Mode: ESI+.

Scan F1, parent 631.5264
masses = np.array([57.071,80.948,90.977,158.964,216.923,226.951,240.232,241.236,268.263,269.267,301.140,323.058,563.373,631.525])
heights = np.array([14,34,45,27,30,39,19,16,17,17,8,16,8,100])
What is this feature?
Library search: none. No confident formula. Fragments with one fitting formula: 57.071 C4H9+. It comes off at 4350 s.

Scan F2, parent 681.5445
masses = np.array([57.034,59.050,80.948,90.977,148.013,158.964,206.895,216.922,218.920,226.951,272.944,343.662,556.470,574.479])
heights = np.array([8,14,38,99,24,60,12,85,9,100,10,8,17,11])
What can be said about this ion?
Likely inorganic or metal-containing ion. It comes off at 4351 s.

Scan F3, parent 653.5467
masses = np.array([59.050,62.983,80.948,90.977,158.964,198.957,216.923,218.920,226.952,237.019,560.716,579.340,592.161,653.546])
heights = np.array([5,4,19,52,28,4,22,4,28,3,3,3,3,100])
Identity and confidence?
Likely inorganic or metal-containing ion. It comes off at 4352 s.

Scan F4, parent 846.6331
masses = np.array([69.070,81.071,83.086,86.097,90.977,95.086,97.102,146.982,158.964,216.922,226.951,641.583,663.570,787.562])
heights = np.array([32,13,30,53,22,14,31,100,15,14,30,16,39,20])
label = ["C5H9+","C6H9+","C6H11+","C5H12N+","","C7H11+","C7H13+","C2H5NaO4P+","","","","","","C45H81NaO7P+ (C3H9N lost)"]
Best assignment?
Probably PC O-40:4, C48H90NO7P, as [M+Na]+. This ion alone may not settle the call. It comes off at 4354 s.

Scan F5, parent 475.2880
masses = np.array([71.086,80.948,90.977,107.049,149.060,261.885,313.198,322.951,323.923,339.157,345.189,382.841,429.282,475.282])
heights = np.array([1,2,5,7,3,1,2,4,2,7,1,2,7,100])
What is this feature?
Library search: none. No confident formula. Fragments with one fitting formula: 107.049 C7H7O+, 71.086 C5H11+. It comes off at 4355 s.

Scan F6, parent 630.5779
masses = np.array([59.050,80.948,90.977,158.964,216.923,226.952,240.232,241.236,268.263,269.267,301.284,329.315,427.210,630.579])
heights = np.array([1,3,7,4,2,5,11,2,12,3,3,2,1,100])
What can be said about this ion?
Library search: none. No confident formula. Fragments with one fitting formula: 59.050 C3H7O+. It comes off at 4358 s.

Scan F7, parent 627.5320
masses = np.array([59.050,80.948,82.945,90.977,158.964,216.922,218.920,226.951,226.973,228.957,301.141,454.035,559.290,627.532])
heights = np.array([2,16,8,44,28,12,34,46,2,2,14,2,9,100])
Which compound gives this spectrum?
Likely inorganic or metal-containing ion. It comes off at 4359 s.

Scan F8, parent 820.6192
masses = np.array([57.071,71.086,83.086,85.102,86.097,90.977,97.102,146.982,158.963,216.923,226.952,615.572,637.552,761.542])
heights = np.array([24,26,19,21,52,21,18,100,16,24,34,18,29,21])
label = ["C4H9+","C5H11+","C6H11+","C6H13+","C5H12N+","","C7H13+","C2H5NaO4P+","","","","","",""]
Identity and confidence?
A weak lead: PC O-38:3, C46H88NO7P, [M+Na]+. It comes off at 4359 s.

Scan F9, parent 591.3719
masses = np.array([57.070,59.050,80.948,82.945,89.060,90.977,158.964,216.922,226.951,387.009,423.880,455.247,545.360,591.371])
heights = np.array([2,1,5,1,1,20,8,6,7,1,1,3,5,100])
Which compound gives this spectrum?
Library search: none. No confident formula. Fragments with one fitting formula: 89.060 C4H9O2+, 59.050 C3H7O+, 57.070 C4H9+. It comes off at 4359 s.

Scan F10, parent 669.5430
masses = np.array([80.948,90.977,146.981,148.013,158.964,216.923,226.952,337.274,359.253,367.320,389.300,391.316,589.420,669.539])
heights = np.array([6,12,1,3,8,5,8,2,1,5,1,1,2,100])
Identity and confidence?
Likely inorganic or metal-containing ion. It comes off at 4361 s.

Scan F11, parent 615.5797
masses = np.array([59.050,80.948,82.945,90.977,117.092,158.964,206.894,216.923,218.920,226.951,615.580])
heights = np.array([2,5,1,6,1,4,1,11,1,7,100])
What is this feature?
Likely inorganic or metal-containing ion. It comes off at 4361 s.

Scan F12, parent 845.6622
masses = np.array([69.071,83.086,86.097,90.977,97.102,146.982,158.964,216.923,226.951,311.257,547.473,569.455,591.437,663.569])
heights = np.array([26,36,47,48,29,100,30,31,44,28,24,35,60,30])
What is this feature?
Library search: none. No confident formula. Fragments with one fitting formula: 97.102 C7H13+, 86.097 C5H12N+, 83.086 C6H11+, 69.071 C5H9+. It comes off at 4361 s.

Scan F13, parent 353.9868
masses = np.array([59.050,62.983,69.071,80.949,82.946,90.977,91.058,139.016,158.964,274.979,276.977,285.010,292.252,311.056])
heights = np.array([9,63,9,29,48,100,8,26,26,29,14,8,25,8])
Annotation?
Likely inorganic or metal-containing ion. It comes off at 4362 s.

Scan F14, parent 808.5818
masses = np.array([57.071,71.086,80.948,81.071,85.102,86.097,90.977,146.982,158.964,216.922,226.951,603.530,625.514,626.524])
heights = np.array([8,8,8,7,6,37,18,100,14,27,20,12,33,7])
label = ["C4H9+","C5H11+","","C6H9+","C6H13+","C5H12N+","","C2H5NaO4P+","","","","","",""]
Which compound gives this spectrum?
Ion C44H84NNaO8P+, likely [M+Na]+ of C44H84NO8P; structure open. Class: Glycerophospholipids. It comes off at 4371 s.

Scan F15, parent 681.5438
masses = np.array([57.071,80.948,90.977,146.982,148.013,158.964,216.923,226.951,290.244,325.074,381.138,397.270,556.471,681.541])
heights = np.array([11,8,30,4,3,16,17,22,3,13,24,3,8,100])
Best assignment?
Likely inorganic or metal-containing ion. It comes off at 4372 s.

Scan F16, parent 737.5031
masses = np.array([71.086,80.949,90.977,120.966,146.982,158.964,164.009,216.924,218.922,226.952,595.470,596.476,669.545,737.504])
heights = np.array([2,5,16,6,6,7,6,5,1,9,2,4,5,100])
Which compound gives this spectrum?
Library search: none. No confident formula. Fragments with one fitting formula: 71.086 C5H11+. It comes off at 4373 s.

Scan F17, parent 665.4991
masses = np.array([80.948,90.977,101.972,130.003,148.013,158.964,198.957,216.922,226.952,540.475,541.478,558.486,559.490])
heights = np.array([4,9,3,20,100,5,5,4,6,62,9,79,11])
label = ["","","","","C2H8NNaO3P+","","","","","C34H63NNaO2+","","",""]
Best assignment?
Ion C36H71N2NaO5P+, likely [M+Na]+ of C36H71N2O5P; structure open. This ion alone may not settle the call. It comes off at 4374 s.

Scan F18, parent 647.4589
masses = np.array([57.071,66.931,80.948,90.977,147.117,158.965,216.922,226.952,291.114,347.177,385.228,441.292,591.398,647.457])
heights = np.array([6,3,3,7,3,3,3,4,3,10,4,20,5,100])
label = ["C4H9+","","","","C11H15+","","","","","C20H28O3P+","","","C38H56O3P+ (C4H8 lost)","C42H64O3P+ (precursor)"]
Best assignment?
Ion C42H64O3P+, likely [M+H]+ of C42H63O3P; structure open. Class: Benzene and substituted derivatives. A better scan would help confirm this. It comes off at 4375 s.
Candidates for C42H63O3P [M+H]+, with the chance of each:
  Irgafos 168, CC(C)(C)c1ccc(OP(Oc2ccc(C(C)(C)C)cc2C(C)(C)C)Oc2ccc(C(C)(C)C)cc2C(C)(C)C)c(C(C)(C)C)c1 (0.24)
  tris(3,5-ditert-butylphenyl) phosphite, CC(C)(C)c1cc(OP(Oc2cc(C(C)(C)C)cc(C(C)(C)C)c2)Oc2cc(C(C)(C)C)cc(C(C)(C)C)c2)cc(C(C)(C)C)c1 (0.09)
  tris(2,5-ditert-butylphenyl) phosphite, CC(C)(C)c1ccc(C(C)(C)C)c(OP(Oc2cc(C(C)(C)C)ccc2C(C)(C)C)Oc2cc(C(C)(C)C)ccc2C(C)(C)C)c1 (0.03)
  CC(C)(C)c1cc(P(c2cc(C(C)(C)C)cc(C(C)(C)C)c2O)c2cc(C(C)(C)C)cc(C(C)(C)C)c2O)c(O)c(C(C)(C)C)c1 (0.03)
  other (0.61)

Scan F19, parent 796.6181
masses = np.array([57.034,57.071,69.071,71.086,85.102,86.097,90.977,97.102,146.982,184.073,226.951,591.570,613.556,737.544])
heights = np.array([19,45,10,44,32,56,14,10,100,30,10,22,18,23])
label = ["C3H5O+","C4H9+","C5H9+","C5H11+","C6H13+","C5H12N+","","C7H13+","C2H5NaO4P+","","","C37H76NaO3+","",""]
Identity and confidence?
A weak lead: PC O-36:1, C44H88NO7P, [M+Na]+. The call may need more than this one scan. It comes off at 4375 s.

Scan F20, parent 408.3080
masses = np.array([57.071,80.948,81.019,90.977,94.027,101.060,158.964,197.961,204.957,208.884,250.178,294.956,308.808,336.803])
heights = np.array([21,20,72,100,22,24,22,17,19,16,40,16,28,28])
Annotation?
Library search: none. No confident formula. Fragments with one fitting formula: 101.060 C5H9O2+, 57.071 C4H9+. It comes off at 4375 s.

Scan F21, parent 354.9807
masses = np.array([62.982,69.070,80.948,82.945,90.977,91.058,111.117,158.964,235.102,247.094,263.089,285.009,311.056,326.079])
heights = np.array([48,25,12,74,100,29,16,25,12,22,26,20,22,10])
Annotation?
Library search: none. No confident formula. Fragments with one fitting formula: 111.117 C8H15+, 69.070 C5H9+. It comes off at 4376 s.

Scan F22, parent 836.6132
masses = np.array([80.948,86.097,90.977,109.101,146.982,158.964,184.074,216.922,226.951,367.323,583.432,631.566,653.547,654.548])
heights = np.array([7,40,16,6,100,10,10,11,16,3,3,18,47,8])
label = ["","C5H12N+","","C8H13+","C2H5NaO4P+","","","","","","","","",""]
Which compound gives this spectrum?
Ion C46H88NNaO8P+, likely [M+Na]+ of C46H88NO8P; structure open. Class: Glycerophospholipids. It comes off at 4376 s.

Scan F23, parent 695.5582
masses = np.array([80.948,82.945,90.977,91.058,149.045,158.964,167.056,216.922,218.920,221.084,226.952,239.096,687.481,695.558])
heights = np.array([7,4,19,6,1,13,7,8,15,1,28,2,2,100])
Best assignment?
Likely inorganic or metal-containing ion. It comes off at 4377 s.

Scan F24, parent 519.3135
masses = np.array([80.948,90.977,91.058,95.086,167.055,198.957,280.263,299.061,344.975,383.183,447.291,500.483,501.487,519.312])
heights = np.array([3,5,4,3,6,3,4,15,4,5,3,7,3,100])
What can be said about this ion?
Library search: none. No confident formula. Fragments with one fitting formula: 95.086 C7H11+. It comes off at 4379 s.

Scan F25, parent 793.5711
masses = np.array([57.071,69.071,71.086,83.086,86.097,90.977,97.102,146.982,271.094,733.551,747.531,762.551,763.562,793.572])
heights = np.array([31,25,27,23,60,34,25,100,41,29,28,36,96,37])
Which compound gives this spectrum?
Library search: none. No confident formula. Precursor loses CH2O to 763.562, C2H6O to 747.531, C2H4O2 to 733.551. Fragments with one fitting formula: 97.102 C7H13+, 86.097 C5H12N+, 83.086 C6H11+, 71.086 C5H11+, 69.071 C5H9+. It comes off at 4379 s.

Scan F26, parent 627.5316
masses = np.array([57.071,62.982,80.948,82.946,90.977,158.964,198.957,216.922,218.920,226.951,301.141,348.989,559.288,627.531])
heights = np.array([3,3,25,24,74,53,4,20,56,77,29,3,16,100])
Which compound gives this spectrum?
Likely inorganic or metal-containing ion. It comes off at 4380 s.

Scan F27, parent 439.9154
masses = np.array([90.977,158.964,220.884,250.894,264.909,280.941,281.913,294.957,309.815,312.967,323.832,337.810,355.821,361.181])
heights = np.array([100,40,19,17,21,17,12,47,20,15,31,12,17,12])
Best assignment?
Likely inorganic or metal-containing ion. It comes off at 4381 s.

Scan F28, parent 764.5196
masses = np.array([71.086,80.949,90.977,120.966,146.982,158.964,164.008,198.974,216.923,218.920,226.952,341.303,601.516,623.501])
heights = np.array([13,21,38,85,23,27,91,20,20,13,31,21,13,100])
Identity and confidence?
Ion C41H76NNaO8P+, likely [M+Na]+ of C41H76NO8P; structure open. It comes off at 4382 s.

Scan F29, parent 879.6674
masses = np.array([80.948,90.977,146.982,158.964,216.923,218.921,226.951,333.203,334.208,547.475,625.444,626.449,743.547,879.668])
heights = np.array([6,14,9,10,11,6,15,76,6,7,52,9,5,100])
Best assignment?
Ion formula probably C53H92NaO8+. It comes off at 4383 s.

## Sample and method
Species: Bathymodiolus azoricus
Mass spectrometer: Q Exactive
Study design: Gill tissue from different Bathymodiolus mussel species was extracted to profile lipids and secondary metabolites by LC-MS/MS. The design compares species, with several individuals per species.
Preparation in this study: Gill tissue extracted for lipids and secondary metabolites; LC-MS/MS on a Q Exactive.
Sample: material: gill tissue
Study: Bathymodiolus comp
